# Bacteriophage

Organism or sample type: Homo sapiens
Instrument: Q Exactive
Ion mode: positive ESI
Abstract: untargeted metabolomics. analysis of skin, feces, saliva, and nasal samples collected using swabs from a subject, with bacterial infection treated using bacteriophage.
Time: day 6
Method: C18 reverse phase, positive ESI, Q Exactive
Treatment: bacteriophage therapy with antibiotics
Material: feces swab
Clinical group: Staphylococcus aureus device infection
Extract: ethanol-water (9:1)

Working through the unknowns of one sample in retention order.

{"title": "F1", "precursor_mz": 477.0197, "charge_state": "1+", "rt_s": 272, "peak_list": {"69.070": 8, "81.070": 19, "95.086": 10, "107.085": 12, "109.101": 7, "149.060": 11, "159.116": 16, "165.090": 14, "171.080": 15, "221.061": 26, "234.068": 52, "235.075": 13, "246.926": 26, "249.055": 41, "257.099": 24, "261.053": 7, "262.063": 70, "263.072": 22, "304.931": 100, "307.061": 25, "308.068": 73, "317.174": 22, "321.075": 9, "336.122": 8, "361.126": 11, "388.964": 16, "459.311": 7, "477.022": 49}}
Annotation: Low-mass fragments fit 109.101 C8H13+, 107.085 C8H11+, 95.086 C7H11+, 81.070 C6H9+, 69.070 C5H9+. No confident formula. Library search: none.

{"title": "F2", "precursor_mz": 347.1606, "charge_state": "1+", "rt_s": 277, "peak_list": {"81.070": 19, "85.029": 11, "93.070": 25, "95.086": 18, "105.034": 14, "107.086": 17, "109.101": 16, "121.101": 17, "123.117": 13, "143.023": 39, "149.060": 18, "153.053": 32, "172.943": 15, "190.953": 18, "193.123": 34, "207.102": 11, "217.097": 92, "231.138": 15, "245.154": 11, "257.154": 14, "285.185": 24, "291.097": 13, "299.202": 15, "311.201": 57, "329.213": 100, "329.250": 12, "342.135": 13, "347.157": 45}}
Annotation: Ion formula probably C18H23N2O5+. This spectrum alone may not be enough to confirm it.
Annotated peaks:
  81.070 C6H9+
  85.029 C4H5O2+
  93.070 C7H9+
  95.086 C7H11+
  105.034 C7H5O+
  107.086 C8H11+
  109.101 C8H13+
  121.101 C9H13+
  123.117 C9H15+
  149.060 C9H9O2+
  193.123 C12H17O2+
  207.102 C12H15O3+
  217.097 C12H13N2O2+
  231.138 C15H19O2+
  245.154 C16H21O2+
  257.154 C17H21O2+
  291.097 C14H15N2O5+
  347.157 C18H23N2O5+ (precursor)

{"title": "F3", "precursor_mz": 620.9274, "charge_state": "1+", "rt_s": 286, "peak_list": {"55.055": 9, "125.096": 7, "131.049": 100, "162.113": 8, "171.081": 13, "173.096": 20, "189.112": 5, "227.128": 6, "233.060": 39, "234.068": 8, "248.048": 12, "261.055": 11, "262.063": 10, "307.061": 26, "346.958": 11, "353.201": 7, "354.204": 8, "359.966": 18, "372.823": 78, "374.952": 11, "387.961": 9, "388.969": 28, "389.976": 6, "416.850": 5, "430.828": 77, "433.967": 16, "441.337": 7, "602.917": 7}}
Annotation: Low-mass fragments fit 162.113 C7H16NO3+, 125.096 C8H13O+. No confident formula. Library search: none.

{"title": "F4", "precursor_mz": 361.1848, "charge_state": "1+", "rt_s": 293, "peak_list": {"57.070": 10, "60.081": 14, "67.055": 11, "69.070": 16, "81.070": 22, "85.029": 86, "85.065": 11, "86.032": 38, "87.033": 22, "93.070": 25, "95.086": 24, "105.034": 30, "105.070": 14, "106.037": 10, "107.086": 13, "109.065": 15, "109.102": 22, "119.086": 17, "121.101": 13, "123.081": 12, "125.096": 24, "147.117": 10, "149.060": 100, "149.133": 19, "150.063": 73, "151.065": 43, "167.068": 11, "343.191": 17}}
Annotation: Low-mass fragments fit 149.133 C11H17+, 147.117 C11H15+, 125.096 C8H13O+, 123.081 C8H11O+, 121.101 C9H13+, 119.086 C9H11+, 109.102 C8H13+, 109.065 C7H9O+, 107.086 C8H11+, 105.070 C8H9+, 95.086 C7H11+, 93.070 C7H9+, 85.065 C5H9O+, 85.029 C4H5O2+, 81.070 C6H9+, 69.070 C5H9+, 67.055 C5H7+, 60.081 C3H10N+, 57.070 C4H9+. Commonly read as 85.029 (the acylcarnitine marker), though other structures fit. No confident formula. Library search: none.

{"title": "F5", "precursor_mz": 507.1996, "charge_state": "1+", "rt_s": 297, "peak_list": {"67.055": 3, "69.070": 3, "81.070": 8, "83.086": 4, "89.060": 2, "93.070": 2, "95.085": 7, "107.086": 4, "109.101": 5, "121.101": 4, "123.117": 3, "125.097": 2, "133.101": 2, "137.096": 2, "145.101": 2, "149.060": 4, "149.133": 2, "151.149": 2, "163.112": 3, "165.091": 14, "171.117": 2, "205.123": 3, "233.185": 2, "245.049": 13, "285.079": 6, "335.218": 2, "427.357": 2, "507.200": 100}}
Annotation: Low-mass fragments fit 171.117 C13H15+, 165.091 C10H13O2+, 163.112 C11H15O+, 151.149 C11H19+, 149.133 C11H17+, 145.101 C11H13+, 137.096 C9H13O+, 133.101 C10H13+, 125.097 C8H13O+, 123.117 C9H15+, 121.101 C9H13+, 109.101 C8H13+, 107.086 C8H11+, 95.085 C7H11+, 93.070 C7H9+, 89.060 C4H9O2+, 83.086 C6H11+, 81.070 C6H9+, 69.070 C5H9+, 67.055 C5H7+. Commonly read as 89.060 (polyethylene glycol unit), though other structures fit. No confident formula. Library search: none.

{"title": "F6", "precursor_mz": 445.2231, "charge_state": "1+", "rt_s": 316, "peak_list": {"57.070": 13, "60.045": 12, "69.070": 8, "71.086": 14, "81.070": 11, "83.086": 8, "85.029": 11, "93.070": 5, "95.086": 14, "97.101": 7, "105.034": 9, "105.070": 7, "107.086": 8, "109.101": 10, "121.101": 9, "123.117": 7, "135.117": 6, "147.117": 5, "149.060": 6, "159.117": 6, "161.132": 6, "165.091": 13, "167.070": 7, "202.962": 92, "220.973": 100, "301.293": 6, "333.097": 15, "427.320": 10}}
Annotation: [M+Na]+ of C20H38O7S; a weak lead is Docusate, CCCCC(CC)COC(=O)CC(C(=O)OCC(CC)CCCC)S(=O)(=O)O or something close to it.
Candidates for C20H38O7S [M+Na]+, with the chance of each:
  Docusate, CCCCC(CC)COC(=O)CC(C(=O)OCC(CC)CCCC)S(=O)(=O)O: 29%
  1,4-di(octan-3-yloxy)-1,4-dioxobutane-2-sulfonic acid, CCCCCC(CC)OC(=O)CC(C(=O)OC(CC)CCCCC)S(=O)(=O)O: 5%
  1,4-di(octan-2-yloxy)-1,4-dioxobutane-2-sulfonic acid, CCCCCCC(C)OC(=O)CC(C(=O)OC(C)CCCCCC)S(=O)(=O)O: 4%
  CCCCCC(C)(C)OC(=O)CC(C(=O)OC(C)(C)CCCCC)S(=O)(=O)O: 4%
  other: 58%
Annotated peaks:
  57.070 C4H9+
  69.070 C5H9+
  71.086 C5H11+
  81.070 C6H9+
  83.086 C6H11+
  85.029 C4H5O2+
  93.070 C7H9+
  95.086 C7H11+
  97.101 C7H13+
  105.034 C7H5O+
  105.070 C8H9+
  107.086 C8H11+
  109.101 C8H13+
  121.101 C9H13+
  123.117 C9H15+
  135.117 C10H15+
  147.117 C11H15+
  149.060 C9H9O2+
  159.117 C12H15+
  161.132 C12H17+
  165.091 C10H13O2+
  167.070 C9H11O3+
  202.962 C4H4NaO6S+
  220.973 C4H6NaO7S+
  333.097 C12H22NaO7S+

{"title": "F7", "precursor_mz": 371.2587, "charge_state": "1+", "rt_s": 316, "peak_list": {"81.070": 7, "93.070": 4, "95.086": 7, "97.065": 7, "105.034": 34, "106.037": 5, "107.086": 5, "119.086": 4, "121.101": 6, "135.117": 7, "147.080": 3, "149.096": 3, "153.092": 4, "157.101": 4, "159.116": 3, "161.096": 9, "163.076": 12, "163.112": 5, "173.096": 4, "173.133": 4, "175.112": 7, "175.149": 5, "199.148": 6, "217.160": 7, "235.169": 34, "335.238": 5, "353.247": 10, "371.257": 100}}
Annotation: Ion C24H35O3+, likely [M+H]+ of C24H34O3; structure open.
Candidates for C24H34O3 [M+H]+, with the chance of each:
  3-oxochola-4,6-dien-24-oate, CC(CCC(=O)O)C1CCC2C3C=CC4=CC(=O)CCC4(C)C3CCC12C: 28%
  other: 72%
Annotated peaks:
  81.070 C6H9+
  93.070 C7H9+
  95.086 C7H11+
  97.065 C6H9O+
  105.034 C7H5O+
  107.086 C8H11+
  119.086 C9H11+
  121.101 C9H13+
  135.117 C10H15+
  147.080 C10H11O+
  149.096 C10H13O+
  153.092 C9H13O2+
  157.101 C12H13+
  159.116 C12H15+
  161.096 C11H13O+
  163.076 C10H11O2+
  163.112 C11H15O+
  173.096 C12H13O+
  173.133 C13H17+
  175.112 C12H15O+
  175.149 C13H19+
  199.148 C15H19+
  217.160 C15H21O+
  235.169 C15H23O2+
  335.238 C24H31O+
  353.247 C24H33O2+
  371.257 C24H35O3+ (precursor)

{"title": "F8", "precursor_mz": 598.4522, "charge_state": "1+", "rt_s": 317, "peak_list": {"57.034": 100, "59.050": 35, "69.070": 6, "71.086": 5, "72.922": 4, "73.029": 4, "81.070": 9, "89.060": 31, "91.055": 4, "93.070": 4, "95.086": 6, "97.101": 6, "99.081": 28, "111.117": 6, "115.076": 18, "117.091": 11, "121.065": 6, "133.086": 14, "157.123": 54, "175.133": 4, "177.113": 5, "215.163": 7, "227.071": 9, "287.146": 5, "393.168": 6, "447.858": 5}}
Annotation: Ion C30H64NO10+, likely [M+NH4]+ of C30H60O10; structure open.
Candidates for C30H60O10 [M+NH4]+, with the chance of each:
  C=CCOCC(C)OCC(C)OCC(C)OCC(C)OCC(C)OCC(C)OCC(C)OCC(C)OCC(C)O (in silico): 7%
  C=CCOC(C)COC(C)COC(C)COC(C)COC(C)COC(C)COC(C)COC(C)COC(C)CO (in silico): 4%
  other: 89%
Annotated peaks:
  57.034 C3H5O+
  59.050 C3H7O+
  69.070 C5H9+
  71.086 C5H11+
  73.029 C3H5O2+
  81.070 C6H9+
  89.060 C4H9O2+
  91.055 C7H7+
  93.070 C7H9+
  95.086 C7H11+
  97.101 C7H13+
  99.081 C6H11O+
  111.117 C8H15+
  115.076 C6H11O2+
  117.091 C6H13O2+
  121.065 C8H9O+
  133.086 C6H13O3+
  157.123 C9H17O2+
  175.133 C9H19O3+
  177.113 C8H17O4+

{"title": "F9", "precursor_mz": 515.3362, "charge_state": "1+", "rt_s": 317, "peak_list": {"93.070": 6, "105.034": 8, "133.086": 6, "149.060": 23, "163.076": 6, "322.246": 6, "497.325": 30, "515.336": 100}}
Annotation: Losses from the precursor: H2O to 497.325. Low-mass fragments fit 133.086 C6H13O3+, 93.070 C7H9+. Commonly read as 133.086 (polyethylene glycol unit), though other structures fit. No confident formula. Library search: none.

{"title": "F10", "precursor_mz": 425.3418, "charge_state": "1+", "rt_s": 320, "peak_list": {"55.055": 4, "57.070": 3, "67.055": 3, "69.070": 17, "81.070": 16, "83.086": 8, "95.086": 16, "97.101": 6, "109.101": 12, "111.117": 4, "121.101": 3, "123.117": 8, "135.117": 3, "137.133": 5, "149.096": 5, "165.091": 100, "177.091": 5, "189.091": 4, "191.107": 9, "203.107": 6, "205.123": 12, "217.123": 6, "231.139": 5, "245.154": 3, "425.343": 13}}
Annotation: Tentatively alpha-Tocotrienol, CC(C)=CCCC(C)=CCCC(C)=CCCC1(C)CCc2c(C)c(O)c(C)c(C)c2O1 (C29H44O2, [M+H]+). Class: Prenol lipids.
Candidates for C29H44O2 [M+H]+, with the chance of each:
  alpha-Tocotrienol, CC(C)=CCCC(C)=CCCC(C)=CCCC1(C)CCc2c(C)c(O)c(C)c(C)c2O1: 67%
  C=CC(=C(C)CCC=C(C)CCCC(C)C)C1(C)CCc2c(C)c(O)c(C)c(C)c2O1: 3%
  other: 30%
Annotated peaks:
  69.070 C5H9+
  81.070 C6H9+
  83.086 C6H11+
  95.086 C7H11+
  97.101 C7H13+
  109.101 C8H13+
  111.117 C8H15+
  123.117 C9H15+
  137.133 C10H17+
  149.096 C10H13O+
  165.091 C10H13O2+
  177.091 C11H13O2+
  191.107 C12H15O2+
  203.107 C13H15O2+
  205.123 C13H17O2+
  217.123 C14H17O2+
  231.139 C15H19O2+
  425.343 C29H45O2+ (precursor)

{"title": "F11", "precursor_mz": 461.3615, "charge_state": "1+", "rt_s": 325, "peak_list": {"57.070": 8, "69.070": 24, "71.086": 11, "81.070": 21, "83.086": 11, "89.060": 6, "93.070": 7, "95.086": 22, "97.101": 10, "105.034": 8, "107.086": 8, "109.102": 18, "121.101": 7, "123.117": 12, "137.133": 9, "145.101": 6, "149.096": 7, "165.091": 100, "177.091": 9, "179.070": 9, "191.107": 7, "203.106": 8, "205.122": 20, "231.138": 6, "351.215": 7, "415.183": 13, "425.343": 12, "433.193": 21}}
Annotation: Ion C29H49O4+, likely [M+H]+ of C29H48O4; structure open. Class: Prenol lipids.
Candidates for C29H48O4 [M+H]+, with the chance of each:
  13'-carboxy-alpha-tocopherol, Cc1c(C)c2c(c(C)c1O)CCC(C)(CCCC(C)CCCC(C)CCCC(C)C(=O)O)O2: 29%
  other: 71%
Annotated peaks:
  57.070 C4H9+
  69.070 C5H9+
  71.086 C5H11+
  81.070 C6H9+
  83.086 C6H11+
  93.070 C7H9+
  95.086 C7H11+
  97.101 C7H13+
  105.034 C7H5O+
  107.086 C8H11+
  109.102 C8H13+
  121.101 C9H13+
  123.117 C9H15+
  137.133 C10H17+
  145.101 C11H13+
  149.096 C10H13O+
  165.091 C10H13O2+
  177.091 C11H13O2+
  179.070 C10H11O3+
  191.107 C12H15O2+
  203.106 C13H15O2+
  205.122 C13H17O2+
  231.138 C15H19O2+
  425.343 C29H45O2+

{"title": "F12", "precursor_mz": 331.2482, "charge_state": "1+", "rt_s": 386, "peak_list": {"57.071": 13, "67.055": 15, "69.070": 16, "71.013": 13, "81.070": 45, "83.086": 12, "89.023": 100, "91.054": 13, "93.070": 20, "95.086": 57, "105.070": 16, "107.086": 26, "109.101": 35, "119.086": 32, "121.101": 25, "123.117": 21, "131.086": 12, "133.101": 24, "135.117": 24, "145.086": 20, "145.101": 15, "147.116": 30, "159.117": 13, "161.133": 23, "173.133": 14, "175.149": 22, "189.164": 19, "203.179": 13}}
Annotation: Ion formula probably C18H35O5+.
Annotated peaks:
  57.071 C4H9+
  67.055 C5H7+
  69.070 C5H9+
  71.013 C3H3O2+
  81.070 C6H9+
  83.086 C6H11+
  89.023 C3H5O3+
  91.054 C7H7+
  93.070 C7H9+
  95.086 C7H11+
  105.070 C8H9+
  107.086 C8H11+
  109.101 C8H13+
  119.086 C9H11+
  121.101 C9H13+
  123.117 C9H15+
  131.086 C10H11+
  133.101 C10H13+
  135.117 C10H15+
  145.086 C7H13O3+
  145.101 C11H13+
  147.116 C11H15+
  159.117 C12H15+
  161.133 C12H17+
  173.133 C13H17+
  175.149 C13H19+
  203.179 C15H23+

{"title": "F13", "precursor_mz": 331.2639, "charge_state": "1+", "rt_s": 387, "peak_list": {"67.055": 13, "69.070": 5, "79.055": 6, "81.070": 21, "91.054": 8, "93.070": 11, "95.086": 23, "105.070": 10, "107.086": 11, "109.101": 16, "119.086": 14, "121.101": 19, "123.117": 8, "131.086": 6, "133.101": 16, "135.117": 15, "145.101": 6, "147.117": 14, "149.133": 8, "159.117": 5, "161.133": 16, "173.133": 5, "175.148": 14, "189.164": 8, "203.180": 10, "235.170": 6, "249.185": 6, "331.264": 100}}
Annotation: Tentatively the lipid FA 22:4;O (C22H36O3, [M+H-H2O]+).
Annotated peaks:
  67.055 C5H7+
  69.070 C5H9+
  79.055 C6H7+
  81.070 C6H9+
  91.054 C7H7+
  93.070 C7H9+
  95.086 C7H11+
  105.070 C8H9+
  107.086 C8H11+
  109.101 C8H13+
  119.086 C9H11+
  121.101 C9H13+
  123.117 C9H15+
  131.086 C10H11+
  133.101 C10H13+
  135.117 C10H15+
  145.101 C11H13+
  147.117 C11H15+
  149.133 C11H17+
  159.117 C12H15+
  161.133 C12H17+
  173.133 C13H17+
  175.148 C13H19+
  189.164 C14H21+
  203.180 C15H23+
  235.170 C15H23O2+
  249.185 C16H25O2+
  331.264 C22H35O2+ (precursor)

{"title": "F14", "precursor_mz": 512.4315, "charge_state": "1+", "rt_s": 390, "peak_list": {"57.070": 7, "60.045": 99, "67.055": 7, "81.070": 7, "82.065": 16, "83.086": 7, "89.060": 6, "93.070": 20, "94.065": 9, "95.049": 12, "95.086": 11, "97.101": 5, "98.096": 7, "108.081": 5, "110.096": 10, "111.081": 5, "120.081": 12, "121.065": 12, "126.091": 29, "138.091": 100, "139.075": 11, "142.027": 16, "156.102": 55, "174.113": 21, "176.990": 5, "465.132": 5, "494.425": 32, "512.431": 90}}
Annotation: Tentative formulas, best first: C30H58NO5+ 0.89. Assuming C30H58NO5+: fragment formulas: 174.113 C8H16NO3+, 156.102 C8H14NO2+, 139.075 C8H11O2+, 121.065 C8H9O+, 111.081 C7H11O+, 97.101 C7H13+, 95.086 C7H11+, 95.049 C6H7O+, 93.070 C7H9+, 83.086 C6H11+, 81.070 C6H9+, 67.055 C5H7+, 57.070 C4H9+. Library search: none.

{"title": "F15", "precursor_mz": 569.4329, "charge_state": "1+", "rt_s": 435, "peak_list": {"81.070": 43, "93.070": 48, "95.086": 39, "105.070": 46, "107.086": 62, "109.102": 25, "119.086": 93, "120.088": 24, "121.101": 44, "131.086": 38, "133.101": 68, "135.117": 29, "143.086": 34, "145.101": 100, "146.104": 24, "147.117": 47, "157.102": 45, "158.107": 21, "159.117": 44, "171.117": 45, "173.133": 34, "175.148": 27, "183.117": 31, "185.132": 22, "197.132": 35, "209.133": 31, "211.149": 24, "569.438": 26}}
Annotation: Low-mass fragments fit 173.133 C13H17+, 171.117 C13H15+, 159.117 C12H15+, 157.102 C12H13+, 147.117 C11H15+, 145.101 C11H13+, 143.086 C11H11+, 135.117 C10H15+, 133.101 C10H13+, 131.086 C10H11+, 121.101 C9H13+, 119.086 C9H11+, 109.102 C8H13+, 107.086 C8H11+, 105.070 C8H9+, 95.086 C7H11+, 93.070 C7H9+, 81.070 C6H9+. Tentative formulas, best first: C35H57N2O4+ 0.30. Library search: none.

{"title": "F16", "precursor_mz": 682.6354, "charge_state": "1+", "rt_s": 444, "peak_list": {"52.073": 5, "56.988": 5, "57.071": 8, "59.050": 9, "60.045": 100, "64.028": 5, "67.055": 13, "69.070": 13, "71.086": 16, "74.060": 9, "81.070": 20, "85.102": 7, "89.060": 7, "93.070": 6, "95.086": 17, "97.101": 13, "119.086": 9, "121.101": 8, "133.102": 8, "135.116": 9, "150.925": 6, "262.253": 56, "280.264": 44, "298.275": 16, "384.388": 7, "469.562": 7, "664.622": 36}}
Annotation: Ion C42H84NO5+, likely [M+H]+ of C42H83NO5; structure open.
Annotated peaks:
  57.071 C4H9+
  59.050 C3H7O+
  60.045 C2H6NO+
  67.055 C5H7+
  69.070 C5H9+
  71.086 C5H11+
  74.060 C3H8NO+
  81.070 C6H9+
  85.102 C6H13+
  93.070 C7H9+
  95.086 C7H11+
  97.101 C7H13+
  119.086 C9H11+
  121.101 C9H13+
  133.102 C10H13+
  135.116 C10H15+
  262.253 C18H32N+
  280.264 C18H34NO+
  298.275 C18H36NO2+

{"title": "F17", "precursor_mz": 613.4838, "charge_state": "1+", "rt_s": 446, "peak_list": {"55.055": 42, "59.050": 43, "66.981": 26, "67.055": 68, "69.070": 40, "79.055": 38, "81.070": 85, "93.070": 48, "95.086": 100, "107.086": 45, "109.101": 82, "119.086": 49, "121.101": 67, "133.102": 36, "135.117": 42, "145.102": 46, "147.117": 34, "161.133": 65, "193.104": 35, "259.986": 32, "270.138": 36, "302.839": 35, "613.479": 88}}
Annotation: Ion formula probably C39H65O5+.
Annotated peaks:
  55.055 C4H7+
  59.050 C3H7O+
  67.055 C5H7+
  69.070 C5H9+
  79.055 C6H7+
  81.070 C6H9+
  93.070 C7H9+
  95.086 C7H11+
  107.086 C8H11+
  109.101 C8H13+
  119.086 C9H11+
  121.101 C9H13+
  133.102 C10H13+
  135.117 C10H15+
  145.102 C11H13+
  147.117 C11H15+
  161.133 C12H17+
  613.479 C39H65O5+ (precursor)

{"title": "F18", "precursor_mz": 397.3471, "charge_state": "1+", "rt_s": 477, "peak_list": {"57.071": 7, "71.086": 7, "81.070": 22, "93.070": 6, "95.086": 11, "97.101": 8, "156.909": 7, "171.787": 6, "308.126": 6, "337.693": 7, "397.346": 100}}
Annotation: Ion formula probably C28H45O+.
Candidates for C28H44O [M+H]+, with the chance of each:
  CC(C)CCCC(C)C1CCC2C3CC45C=CC(=O)C4CCC5(C)C3CCC12C: 16%
  CC(C)C(C)C=CC(C)C1CCC2C3CC(=O)C45CC4CCC5(C)C3CCC12C: 12%
  CC(C)CCCC(C)C1CCC2C3CC(C=O)=C4C=CCCC4(C)C3CCC12C: 8%
  campesta-3,5-dien-7-one, CC(C)C(C)CCC(C)C1CCC2C3C(=O)C=C4C=CCCC4(C)C3CCC12C: 7%
  other: 57%
Annotated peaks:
  57.071 C4H9+
  71.086 C5H11+
  81.070 C6H9+
  93.070 C7H9+
  95.086 C7H11+
  97.101 C7H13+
  397.346 C28H45O+ (precursor)

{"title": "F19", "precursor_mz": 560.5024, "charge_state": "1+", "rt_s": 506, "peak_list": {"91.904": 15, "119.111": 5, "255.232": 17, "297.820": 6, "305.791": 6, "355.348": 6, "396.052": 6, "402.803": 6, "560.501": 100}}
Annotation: The ion is C34H67NNaO3+. This ion alone may not settle the call.
